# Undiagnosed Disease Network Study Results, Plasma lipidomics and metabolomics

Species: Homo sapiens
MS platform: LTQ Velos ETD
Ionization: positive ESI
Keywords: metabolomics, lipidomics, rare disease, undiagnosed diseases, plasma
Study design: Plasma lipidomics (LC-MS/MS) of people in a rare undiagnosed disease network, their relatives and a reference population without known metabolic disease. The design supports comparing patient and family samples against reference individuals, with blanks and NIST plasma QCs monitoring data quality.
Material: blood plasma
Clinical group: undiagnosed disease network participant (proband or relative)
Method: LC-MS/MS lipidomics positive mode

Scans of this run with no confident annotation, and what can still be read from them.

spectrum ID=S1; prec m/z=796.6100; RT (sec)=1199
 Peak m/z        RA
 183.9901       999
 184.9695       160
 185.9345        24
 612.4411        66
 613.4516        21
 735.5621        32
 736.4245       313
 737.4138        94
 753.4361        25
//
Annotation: Best ion formula, uncertain: C46H85NO7P+. What was isolated is the M+2 isotope of that ion.

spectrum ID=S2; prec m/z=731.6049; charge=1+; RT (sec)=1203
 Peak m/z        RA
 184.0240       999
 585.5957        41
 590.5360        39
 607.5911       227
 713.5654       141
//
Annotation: Best ion formula, uncertain: C41H84N2O6P+.

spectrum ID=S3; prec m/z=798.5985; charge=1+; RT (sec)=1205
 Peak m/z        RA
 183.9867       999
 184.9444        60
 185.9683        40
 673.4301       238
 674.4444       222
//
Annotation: Ion formula C45H85NO8P+; adduct and structure open. A better scan would help confirm this.

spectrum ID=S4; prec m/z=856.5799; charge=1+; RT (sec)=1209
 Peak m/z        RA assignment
 146.9819       364 C2H5NaO4P+
 469.2692        21
 513.2382        45 C27H39NaO6P+
 651.5351       205
 673.5167       999
 797.5104       135 C45H75NaO8P+ (C3H9N lost)
 856.5822        22 C48H84NNaO8P+ precursor
//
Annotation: A weak lead: PC 40:6, C48H84NO8P, [M+Na]+.

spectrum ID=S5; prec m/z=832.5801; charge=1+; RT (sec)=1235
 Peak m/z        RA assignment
 146.9818       382 C2H5NaO4P+
 341.3048        70 C21H41O3+
 489.2379        44 C25H39NaO6P+
 627.5349       151
 649.5173       999
 773.5095       191 C43H75NaO8P+ (C3H9N lost)
 832.5836        56 C46H84NNaO8P+ precursor
//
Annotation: A weak lead: PC 38:4, C46H84NO8P, [M+Na]+.

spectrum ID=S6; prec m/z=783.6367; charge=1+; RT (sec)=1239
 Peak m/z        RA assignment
 183.9996       999 C3H7NO6P+
 599.5118        67
 600.4962        53
 723.4083       337
 724.4754       203
 765.5292       177
//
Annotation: C45H88N2O6P+; most likely C45H87N2O6P as [M+H]+. No structure assigned. A better scan would help confirm this.

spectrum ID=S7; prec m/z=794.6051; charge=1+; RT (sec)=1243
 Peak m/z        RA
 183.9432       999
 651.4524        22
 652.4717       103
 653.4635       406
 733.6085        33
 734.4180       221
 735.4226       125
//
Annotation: Best ion formula, uncertain: C46H85NO7P+. A better scan would help confirm this. Much of the strong signal is not assigned to this ion.

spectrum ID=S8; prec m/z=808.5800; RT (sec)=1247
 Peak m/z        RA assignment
 146.9819       559 C2H5NaO4P+
 184.0734        28
 465.2382        33
 603.5353       300 C39H71O4+
 625.5172       999
 749.5095       716 C41H75NaO8P+ (C3H9N lost)
 808.5834       469 C44H84NNaO8P+ precursor
//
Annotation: Best ion formula, uncertain: C44H84NNaO8P+.

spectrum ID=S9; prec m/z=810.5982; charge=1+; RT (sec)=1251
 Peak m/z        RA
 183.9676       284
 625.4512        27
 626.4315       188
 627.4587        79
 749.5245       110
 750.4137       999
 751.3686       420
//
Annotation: Best ion formula, uncertain: C46H85NO8P+. A better scan would help confirm this. Much of the strong signal is not assigned to this ion.

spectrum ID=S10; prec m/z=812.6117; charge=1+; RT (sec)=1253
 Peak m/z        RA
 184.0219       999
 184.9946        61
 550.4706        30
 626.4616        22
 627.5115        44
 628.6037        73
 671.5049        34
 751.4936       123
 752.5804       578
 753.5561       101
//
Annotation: Best ion formula, uncertain: C46H87NO8P+. A better scan would help confirm this.

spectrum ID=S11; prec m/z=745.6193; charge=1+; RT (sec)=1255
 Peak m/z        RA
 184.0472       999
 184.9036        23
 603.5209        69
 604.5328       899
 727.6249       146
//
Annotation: Best ion formula, uncertain: C42H86N2O6P+.

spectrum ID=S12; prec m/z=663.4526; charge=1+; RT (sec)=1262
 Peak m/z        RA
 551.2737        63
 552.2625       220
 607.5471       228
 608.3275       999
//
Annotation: Ion formula C42H64O4P+; adduct and structure open. A better scan would help confirm this. Much of the strong signal is not assigned to this ion.

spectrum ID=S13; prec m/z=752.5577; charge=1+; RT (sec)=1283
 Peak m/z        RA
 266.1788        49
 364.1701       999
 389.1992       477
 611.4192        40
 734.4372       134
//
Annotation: Best ion formula, uncertain: C43H79NO7P+. A better scan would help confirm this.

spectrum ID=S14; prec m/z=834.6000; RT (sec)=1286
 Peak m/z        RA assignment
 146.9820       441 C2H5NaO4P+
 184.0735        80
 491.2539        30
 629.5516       243 C41H73O4+
 651.5328       999
 775.5261       509 C43H77NaO8P+ (C3H9N lost)
 834.6000       273 C46H86NNaO8P+ precursor
//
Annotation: Best ion formula, uncertain: C46H86NNaO8P+.

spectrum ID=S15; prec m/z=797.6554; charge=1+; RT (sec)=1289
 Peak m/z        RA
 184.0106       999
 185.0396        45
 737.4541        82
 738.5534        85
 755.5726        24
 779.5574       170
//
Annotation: Best ion formula, uncertain: C46H90N2O6P+. A better scan would help confirm this.

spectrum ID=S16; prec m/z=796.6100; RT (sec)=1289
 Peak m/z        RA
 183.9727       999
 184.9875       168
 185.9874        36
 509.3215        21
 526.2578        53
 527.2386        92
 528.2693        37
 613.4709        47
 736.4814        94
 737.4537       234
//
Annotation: Best ion formula, uncertain: C46H85NO7P+. What was isolated is the M+2 isotope of that ion.

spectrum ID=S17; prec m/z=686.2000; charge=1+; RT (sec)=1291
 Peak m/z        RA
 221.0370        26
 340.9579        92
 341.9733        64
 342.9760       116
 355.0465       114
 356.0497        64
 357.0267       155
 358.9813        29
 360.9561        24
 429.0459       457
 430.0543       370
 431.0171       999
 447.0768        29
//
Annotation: Reads as siloxane background ion. A better scan would help confirm this.

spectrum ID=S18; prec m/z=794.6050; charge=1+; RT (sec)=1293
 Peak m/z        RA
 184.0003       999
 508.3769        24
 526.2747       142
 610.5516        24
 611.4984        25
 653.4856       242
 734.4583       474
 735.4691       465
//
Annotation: A weak lead: PC O-38:5, C46H84NO7P, [M+H]+.

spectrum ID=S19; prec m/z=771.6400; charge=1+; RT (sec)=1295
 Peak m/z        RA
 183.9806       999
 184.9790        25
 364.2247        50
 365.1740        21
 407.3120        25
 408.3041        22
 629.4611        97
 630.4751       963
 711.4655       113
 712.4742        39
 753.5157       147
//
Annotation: Best ion formula, uncertain: C44H88N2O6P+. A better scan would help confirm this.

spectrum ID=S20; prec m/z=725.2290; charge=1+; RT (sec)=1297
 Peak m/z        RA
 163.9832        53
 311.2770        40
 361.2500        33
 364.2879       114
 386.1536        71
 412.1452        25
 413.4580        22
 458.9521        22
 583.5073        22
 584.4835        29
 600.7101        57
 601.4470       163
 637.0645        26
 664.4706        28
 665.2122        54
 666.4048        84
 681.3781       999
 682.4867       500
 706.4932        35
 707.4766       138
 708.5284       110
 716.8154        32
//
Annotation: Best ion formula, uncertain: C33H41O18+. A better scan would help confirm this. Much of the strong signal is not assigned to this ion.

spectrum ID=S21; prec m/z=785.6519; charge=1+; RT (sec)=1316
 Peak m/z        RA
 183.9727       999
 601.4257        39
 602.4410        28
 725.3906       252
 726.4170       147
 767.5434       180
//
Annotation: Best ion formula, uncertain: C45H90N2O6P+. A better scan would help confirm this. Much of the strong signal is not assigned to this ion.

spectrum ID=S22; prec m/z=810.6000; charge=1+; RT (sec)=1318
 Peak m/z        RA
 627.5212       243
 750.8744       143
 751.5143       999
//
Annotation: Best ion formula, uncertain: C46H85NO8P+.
